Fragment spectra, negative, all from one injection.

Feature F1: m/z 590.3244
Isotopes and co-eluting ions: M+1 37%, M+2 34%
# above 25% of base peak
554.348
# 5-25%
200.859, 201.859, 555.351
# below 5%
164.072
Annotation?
Likely Phe-CA, CC(CCC(=O)NC(Cc1ccccc1)C(=O)O)C1CCC2C3C(O)CC4CC(O)CCC4(C)C3CC(O)C12C or a close isomer (C33H49NO6, [M+Cl]-). Class: Steroids and steroid derivatives. Elutes at 5.1 min. CE 30.
Structure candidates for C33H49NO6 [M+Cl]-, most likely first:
- Phe-CA, CC(CCC(=O)NC(Cc1ccccc1)C(=O)O)C1CCC2C3C(O)CC4CC(O)CCC4(C)C3CC(O)C12C: 0.31
- something else: 0.69

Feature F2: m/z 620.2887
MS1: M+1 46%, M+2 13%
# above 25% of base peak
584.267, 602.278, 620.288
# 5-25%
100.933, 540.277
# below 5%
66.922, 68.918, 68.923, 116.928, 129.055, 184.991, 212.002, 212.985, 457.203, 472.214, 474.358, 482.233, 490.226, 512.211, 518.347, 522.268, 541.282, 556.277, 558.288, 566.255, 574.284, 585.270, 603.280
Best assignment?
Neutral losses: H2O to 602.278, 2 H2O to 584.267. Elutes at 5.0 min. CE 30.

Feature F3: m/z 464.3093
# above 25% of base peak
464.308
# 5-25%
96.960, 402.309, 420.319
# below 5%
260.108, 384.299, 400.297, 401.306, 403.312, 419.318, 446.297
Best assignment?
Composition C27H43O6-; not identified further. What was isolated is the M+1 isotope of that ion. Elutes at 5.2 min. CE 30.

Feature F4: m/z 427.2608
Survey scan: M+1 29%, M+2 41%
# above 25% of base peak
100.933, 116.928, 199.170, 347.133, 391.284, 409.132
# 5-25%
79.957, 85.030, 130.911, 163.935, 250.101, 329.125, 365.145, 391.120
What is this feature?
Ion formula probably C24H40ClO4-. This ion alone may not settle the call. Some main peaks are unassigned, so the spectrum may be mixed. Elutes at 5.0 min. CE 30.

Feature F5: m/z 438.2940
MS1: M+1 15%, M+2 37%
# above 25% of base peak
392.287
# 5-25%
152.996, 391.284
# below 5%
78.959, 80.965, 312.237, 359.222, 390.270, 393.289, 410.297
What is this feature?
Composition C25H41O6-; not identified further. What was isolated is the M+1 isotope of that ion. Elutes at 5.1 min. CE 30.

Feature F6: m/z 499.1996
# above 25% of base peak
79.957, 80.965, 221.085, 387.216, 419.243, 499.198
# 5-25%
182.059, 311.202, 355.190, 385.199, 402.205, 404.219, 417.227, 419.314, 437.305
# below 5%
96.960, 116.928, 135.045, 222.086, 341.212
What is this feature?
Ion C24H35O9S-, likely [M-H]- of C24H36O9S; structure open. The spectrum may be mixed. Elutes at 5.1 min. CE 30.

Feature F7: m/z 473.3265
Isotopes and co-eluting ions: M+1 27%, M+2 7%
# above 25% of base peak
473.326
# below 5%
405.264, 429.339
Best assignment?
Ion formula probably C29H45O5-. A better scan would help confirm this. Elutes at 5.2 min. CE 30.
Structure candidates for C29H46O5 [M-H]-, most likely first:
- CC(=O)C1CCC2(C(=O)O)CCC3(C)C(CCC4C5(C)CCC(O)C(C)(C)C5CC(O)C43C)C12: 0.10
- CC(=O)C1CCC2(C(=O)O)CCC3(C)C(CCC4C5(C)CC(O)C(O)C(C)(C)C5CCC43C)C12: 0.04
- CC(O)C1CCC2(C(=O)O)CCC3(C)C(CCC4C5(C)CC(O)C(=O)C(C)(C)C5CCC43C)C12: 0.03
- something else: 0.83

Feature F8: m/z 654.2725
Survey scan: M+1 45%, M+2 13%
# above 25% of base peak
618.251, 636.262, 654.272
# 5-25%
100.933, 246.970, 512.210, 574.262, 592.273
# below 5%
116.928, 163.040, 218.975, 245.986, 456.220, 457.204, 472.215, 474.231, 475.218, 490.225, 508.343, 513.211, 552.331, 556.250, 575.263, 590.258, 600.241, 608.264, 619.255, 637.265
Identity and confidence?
Neutral losses: H2O to 636.262, 2 H2O to 618.251. Elutes at 5.0 min. CE 30.

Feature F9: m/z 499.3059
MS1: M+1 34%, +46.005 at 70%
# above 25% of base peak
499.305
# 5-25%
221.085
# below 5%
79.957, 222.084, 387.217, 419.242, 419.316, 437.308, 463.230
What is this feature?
Composition C30H43O6-; not identified further. A better scan would help confirm this. Elutes at 5.1 min. CE 30.

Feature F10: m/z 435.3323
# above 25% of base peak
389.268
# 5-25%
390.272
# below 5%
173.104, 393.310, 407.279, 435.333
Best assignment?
Probably FA 18:2 amide of arginine, C24H44N4O3, as [M-H]-. The spectrum may be mixed. Elutes at 5.1 min. CE 30.

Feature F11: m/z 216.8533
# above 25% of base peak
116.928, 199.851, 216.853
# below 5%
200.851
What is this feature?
Reads as inorganic or metal-containing ion. Elutes at 5.1 min. CE 30.

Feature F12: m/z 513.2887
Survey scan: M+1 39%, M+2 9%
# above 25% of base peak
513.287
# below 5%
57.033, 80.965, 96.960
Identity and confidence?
Ion formula probably C27H45O7S-. Elutes at 5.0 min. CE 30.

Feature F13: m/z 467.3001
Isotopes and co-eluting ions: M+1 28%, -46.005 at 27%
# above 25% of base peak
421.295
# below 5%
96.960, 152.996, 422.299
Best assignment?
Ion formula probably C26H43O7-. Class: Steroids and steroid derivatives. Elutes at 5.1 min. CE 30.

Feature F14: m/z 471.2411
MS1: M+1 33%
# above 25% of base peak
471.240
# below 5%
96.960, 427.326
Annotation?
Tentatively Ursodeoxycholic acid 3-sulfate, CC(CCC(=O)O)C1CCC2C3C(O)CC4CC(OS(=O)(=O)O)CCC4(C)C3CCC12C or a related isomer (C24H40O7S, [M-H]-). Class: Steroids and steroid derivatives. A better scan would help confirm this. Elutes at 5.0 min. CE 30.
Structure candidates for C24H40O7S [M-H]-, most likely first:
- Ursodeoxycholic acid 3-sulfate, CC(CCC(=O)O)C1CCC2C3C(O)CC4CC(OS(=O)(=O)O)CCC4(C)C3CCC12C: 0.09
- 3-Ketopetromyzonol sulfate, CC(CCCOS(=O)(=O)O)C1CCC2C3C(O)CC4CC(=O)CCC4(C)C3CC(O)C12C: 0.08
- CC(CCCOS(=O)(=O)O)C1CCCC2C1C(O)CC1C2C(O)CC2CC(=O)CCC21C: 0.05
- deoxycholic acid 12-sulfate, CC(CCC(=O)O)C1CCC2C3CCC4CC(O)CCC4(C)C3CC(OS(=O)(=O)O)C12C: 0.04
- something else: 0.74

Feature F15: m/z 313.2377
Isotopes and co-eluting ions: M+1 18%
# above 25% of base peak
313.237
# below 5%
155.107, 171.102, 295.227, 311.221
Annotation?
Fragment formulas: 295.227 C18H31O3-, 171.102 C9H15O3-, 155.107 C9H15O2-. Tentatively 8-[3-(2-hydroxyoctyl)oxiran-2-yl]octanoic acid, CCCCCCC(O)CC1OC1CCCCCCCC(=O)O or a related isomer (C18H34O4, [M-H]-). Elutes at 5.1 min. CE 30.
Structure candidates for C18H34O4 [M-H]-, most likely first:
- 18-hydroxy-(9,10)-epoxy-octadecanoate, O=C(O)CCCCCCCC1OC1CCCCCCCCO: 0.14
- 8-[3-(2-hydroxyoctyl)oxiran-2-yl]octanoic acid, CCCCCCC(O)CC1OC1CCCCCCCC(=O)O: 0.09
- something else: 0.77

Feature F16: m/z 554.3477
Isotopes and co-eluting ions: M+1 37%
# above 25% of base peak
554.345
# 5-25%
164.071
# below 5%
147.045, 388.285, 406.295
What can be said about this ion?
Likely Phe-CA, CC(CCC(=O)NC(Cc1ccccc1)C(=O)O)C1CCC2C3C(O)CC4CC(O)CCC4(C)C3CC(O)C12C or a close isomer (C33H49NO6, [M-H]-). Class: Steroids and steroid derivatives. Elutes at 5.0 min. CE 30.
Structure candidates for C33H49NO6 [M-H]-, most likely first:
- Phe-CA, CC(CCC(=O)NC(Cc1ccccc1)C(=O)O)C1CCC2C3C(O)CC4CC(O)CCC4(C)C3CC(O)C12C: 0.14
- something else: 0.86

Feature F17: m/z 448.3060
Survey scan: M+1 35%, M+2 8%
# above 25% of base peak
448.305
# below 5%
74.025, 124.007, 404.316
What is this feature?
Likely Glycoursodeoxycholic acid, CC(CCC(=O)NCC(=O)O)C1CCC2C3C(O)CC4CC(O)CCC4(C)C3CCC12C or a close isomer (C26H43NO5, [M-H]-). Class: Steroids and steroid derivatives. Elutes at 5.0 min. CE 30.
Structure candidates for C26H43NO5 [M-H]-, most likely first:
- glycodeoxycholic acid, CC(CCC(=O)NCC(=O)O)C1CCC2C3CCC4CC(O)CCC4(C)C3CC(O)C12C: 0.30
- Glycohyodeoxycholic acid, CC(CCC(=O)NCC(=O)O)C1CCC2C3CC(O)C4CC(O)CCC4(C)C3CCC12C: 0.11
- Glycoursodeoxycholic acid, CC(CCC(=O)NCC(=O)O)C1CCC2C3C(O)CC4CC(O)CCC4(C)C3CCC12C: 0.05
- CC(CCC(=O)O)C1CCC2C3C(O)CC4CC(OC(=O)CN)CCC4(C)C3CCC12C: 0.04
- CC(CCC(=O)NCC(=O)O)C1CCC2C3C(O)CC4C(O)CCCC4(C)C3CCC12C: 0.04
- something else: 0.46

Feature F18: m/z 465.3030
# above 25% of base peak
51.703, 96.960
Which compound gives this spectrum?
Ion C27H45O4S-, likely [M-H]- of C27H46O4S; structure open. Class: Steroids and steroid derivatives. A better scan would help confirm this. The spectrum may be mixed. Elutes at 5.1 min. CE 30.
Structure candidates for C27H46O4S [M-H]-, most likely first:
- cholesterol sulfate, CC(C)CCCC(C)C1CCC2C3CC=C4CC(OS(=O)(=O)O)CCC4(C)C3CCC12C: 0.32
- CC(C)CCCC(C)C1CCC2C3CC=C4C(OS(=O)(=O)O)CCCC4(C)C3CCC12C: 0.12
- CC(CCC(C)(C)C)C1CCC2C3CC=C4CC(OS(=O)(=O)O)CCC4(C)C3CCC12C: 0.08
- CC(C)CCCC(C)C1CC2C3CC=C4CC(OS(=O)(=O)O)CCC4(C)C3CCC2(C)C1: 0.06
- CC(C)CCCC(C)C1CCC2C3CC=C4CCCC(OS(=O)(=O)O)C4(C)C3CCC12C: 0.04
- something else: 0.38

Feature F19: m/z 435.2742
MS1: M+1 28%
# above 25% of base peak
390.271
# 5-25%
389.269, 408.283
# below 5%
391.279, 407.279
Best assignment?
Ion formula probably C25H39O6-. Some main peaks are unassigned, so the spectrum may be mixed. Elutes at 5.1 min. CE 30.

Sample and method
Species: Mus musculus
Acquired on: Thermo Orbitrap Exploris 120
Preparation in this study: Ileal contents extracted with 80% methanol-water by vortex and ultrasonication at low temperature; ACQUITY UPLC HSS T3 column; Thermo Orbitrap Exploris 120, DDA, positive and negative HESI modes; QC injected periodically.
Sample metadata: treatment: saline control (gavage); material: ileal contents; strain: C57BL/6J; dose: 0 mg/kg; time: 8 weeks; extract: 80% methanol-water
Study: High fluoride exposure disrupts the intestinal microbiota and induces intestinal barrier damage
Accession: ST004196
